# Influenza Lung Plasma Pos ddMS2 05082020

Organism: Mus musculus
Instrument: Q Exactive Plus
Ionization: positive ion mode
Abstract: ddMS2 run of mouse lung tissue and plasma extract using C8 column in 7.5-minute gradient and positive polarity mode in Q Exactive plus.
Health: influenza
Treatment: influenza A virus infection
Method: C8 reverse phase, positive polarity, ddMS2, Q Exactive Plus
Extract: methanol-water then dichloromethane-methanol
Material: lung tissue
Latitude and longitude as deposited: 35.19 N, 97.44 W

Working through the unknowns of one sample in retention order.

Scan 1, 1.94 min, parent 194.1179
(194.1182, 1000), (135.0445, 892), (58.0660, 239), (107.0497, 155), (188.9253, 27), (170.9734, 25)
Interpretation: C11H16NO2+; most likely C11H16NO2 as [M]+. No structure assigned. (p = 0.88).
Structure candidates for C11H16NO2 [M]+, most likely first: (4-carboxyphenyl)methyl-trimethylazanium, C[N+](C)(C)Cc1ccc(C(=O)O)cc1 (57%) | (3-carboxyphenyl)methyl-trimethylazanium, C[N+](C)(C)Cc1cccc(C(=O)O)c1 (6%) | not listed (37%)

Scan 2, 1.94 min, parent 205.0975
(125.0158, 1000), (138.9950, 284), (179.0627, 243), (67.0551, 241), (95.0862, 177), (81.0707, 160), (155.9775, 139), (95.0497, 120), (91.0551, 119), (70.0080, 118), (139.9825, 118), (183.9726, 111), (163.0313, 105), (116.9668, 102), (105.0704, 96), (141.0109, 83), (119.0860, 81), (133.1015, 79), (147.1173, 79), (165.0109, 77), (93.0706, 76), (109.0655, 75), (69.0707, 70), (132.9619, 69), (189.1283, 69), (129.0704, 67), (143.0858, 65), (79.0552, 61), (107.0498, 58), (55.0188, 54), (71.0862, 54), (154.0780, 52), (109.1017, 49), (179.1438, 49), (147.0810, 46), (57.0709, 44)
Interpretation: Ion formula C11H13N2O2+; adduct and structure open. A better scan would help confirm this. Some main peaks are unassigned, so the spectrum may be mixed.

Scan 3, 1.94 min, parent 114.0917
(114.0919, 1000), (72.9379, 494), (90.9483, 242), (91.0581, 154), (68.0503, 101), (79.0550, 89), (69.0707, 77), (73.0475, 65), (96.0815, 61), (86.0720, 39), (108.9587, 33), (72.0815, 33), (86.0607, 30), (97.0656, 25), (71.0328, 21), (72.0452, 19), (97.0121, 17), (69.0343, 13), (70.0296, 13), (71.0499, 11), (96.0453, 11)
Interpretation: C6H12NO+; most likely C6H11NO as [M+H]+. No structure assigned.

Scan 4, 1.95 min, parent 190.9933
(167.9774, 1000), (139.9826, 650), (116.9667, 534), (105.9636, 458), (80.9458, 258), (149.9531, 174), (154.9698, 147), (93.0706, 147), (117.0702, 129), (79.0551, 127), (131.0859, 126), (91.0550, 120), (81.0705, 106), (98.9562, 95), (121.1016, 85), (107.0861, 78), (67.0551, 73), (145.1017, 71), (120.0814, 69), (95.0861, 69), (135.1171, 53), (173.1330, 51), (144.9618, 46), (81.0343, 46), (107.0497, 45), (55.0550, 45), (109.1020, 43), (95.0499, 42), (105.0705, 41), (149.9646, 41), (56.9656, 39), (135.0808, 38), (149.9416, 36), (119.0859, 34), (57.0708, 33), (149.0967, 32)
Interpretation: Likely inorganic or metal-containing ion. A better scan would help confirm this. (p = 0.78)

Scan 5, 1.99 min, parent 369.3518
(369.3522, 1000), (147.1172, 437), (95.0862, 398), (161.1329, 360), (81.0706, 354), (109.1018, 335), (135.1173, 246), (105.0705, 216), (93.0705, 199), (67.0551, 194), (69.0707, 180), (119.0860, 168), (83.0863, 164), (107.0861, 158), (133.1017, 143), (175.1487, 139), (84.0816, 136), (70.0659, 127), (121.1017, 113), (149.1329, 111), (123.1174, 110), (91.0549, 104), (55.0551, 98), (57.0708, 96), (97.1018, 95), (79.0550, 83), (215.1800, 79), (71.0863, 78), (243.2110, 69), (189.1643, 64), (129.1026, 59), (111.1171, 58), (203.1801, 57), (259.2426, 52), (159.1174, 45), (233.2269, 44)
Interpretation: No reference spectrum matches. No confident formula. Low-mass fragments fit 161.1329 C12H17+, 147.1172 C11H15+, 109.1018 C8H13+, 95.0862 C7H11+, 81.0706 C6H9+.

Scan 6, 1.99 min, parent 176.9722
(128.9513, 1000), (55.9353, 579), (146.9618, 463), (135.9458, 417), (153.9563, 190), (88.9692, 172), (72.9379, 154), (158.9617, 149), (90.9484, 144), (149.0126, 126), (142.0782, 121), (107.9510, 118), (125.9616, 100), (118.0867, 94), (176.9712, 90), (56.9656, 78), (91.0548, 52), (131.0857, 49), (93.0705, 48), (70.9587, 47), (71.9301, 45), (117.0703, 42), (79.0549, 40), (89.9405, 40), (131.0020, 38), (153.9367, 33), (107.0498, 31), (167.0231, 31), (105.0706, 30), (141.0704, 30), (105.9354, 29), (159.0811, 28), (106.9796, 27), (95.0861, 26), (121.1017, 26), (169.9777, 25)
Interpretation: Likely inorganic or metal-containing ion. (p = 0.80)

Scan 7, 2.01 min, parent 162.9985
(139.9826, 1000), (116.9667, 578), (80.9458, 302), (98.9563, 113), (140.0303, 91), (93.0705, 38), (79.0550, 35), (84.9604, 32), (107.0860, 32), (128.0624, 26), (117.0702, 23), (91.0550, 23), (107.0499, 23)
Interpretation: Likely inorganic or metal-containing ion. A better scan would help confirm this. (p = 0.78)

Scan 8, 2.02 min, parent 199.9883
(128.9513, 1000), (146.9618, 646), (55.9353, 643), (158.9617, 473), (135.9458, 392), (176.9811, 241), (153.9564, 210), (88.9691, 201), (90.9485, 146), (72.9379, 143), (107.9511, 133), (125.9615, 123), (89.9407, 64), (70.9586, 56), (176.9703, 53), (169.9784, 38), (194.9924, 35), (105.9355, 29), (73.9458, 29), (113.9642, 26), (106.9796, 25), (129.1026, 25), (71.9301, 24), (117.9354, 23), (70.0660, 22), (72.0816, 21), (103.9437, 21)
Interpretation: Likely inorganic or metal-containing ion. (p = 0.80)
